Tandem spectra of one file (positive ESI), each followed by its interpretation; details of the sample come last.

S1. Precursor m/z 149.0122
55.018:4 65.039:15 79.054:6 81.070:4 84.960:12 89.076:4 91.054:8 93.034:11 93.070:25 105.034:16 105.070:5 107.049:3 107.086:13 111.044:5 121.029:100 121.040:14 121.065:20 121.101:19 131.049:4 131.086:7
Likely inorganic or metal-containing ion. This scan alone may not settle the call. RT 1544 s.

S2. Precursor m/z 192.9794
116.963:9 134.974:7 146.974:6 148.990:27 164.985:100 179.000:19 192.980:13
Reads as iron adduct ion (FeC4H9O5+). RT 1544 s.

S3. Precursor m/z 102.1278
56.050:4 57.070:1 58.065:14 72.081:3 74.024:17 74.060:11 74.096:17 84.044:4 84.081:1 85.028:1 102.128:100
Ion C6H16N+, likely [M+H]+ of C6H15N; structure open. RT 1544 s.

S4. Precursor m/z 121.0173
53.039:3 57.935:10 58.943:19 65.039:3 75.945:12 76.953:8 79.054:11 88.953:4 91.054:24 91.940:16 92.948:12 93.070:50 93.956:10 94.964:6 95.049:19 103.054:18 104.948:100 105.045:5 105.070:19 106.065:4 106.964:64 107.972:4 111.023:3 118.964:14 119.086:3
Likely inorganic or metal-containing ion. This scan alone may not settle the call. RT 1545 s.

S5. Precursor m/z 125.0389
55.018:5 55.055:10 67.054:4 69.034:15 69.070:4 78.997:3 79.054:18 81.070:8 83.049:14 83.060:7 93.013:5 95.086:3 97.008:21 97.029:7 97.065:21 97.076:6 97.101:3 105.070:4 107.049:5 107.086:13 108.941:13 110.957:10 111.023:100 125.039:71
Mass differences fit C2H4 to 97.008. Formula: undetermined. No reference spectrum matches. RT 1545 s.

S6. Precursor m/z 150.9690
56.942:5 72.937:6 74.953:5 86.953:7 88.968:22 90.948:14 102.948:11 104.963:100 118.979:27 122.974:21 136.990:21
Likely inorganic or metal-containing ion. RT 1545 s.

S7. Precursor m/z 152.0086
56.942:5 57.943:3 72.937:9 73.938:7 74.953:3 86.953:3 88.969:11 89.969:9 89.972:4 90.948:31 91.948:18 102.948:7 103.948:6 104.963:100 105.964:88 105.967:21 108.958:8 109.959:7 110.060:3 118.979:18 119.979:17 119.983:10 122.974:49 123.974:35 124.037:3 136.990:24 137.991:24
Likely inorganic or metal-containing ion. RT 1546 s.

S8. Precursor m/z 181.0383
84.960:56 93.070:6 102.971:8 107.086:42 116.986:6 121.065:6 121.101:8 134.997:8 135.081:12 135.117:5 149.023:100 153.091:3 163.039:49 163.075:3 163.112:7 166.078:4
Reads as calcium adduct ion (CaC4H13O5+). RT 1546 s.

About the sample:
MS platform: Q Exactive HF
Sample: method: LC-HRMS Q Exactive HF, positive mode; material: river surface water; setting: river, Luxembourg monitoring; extract: solid-phase extraction (HLB disk), acetonitrile/water 10:90
Study: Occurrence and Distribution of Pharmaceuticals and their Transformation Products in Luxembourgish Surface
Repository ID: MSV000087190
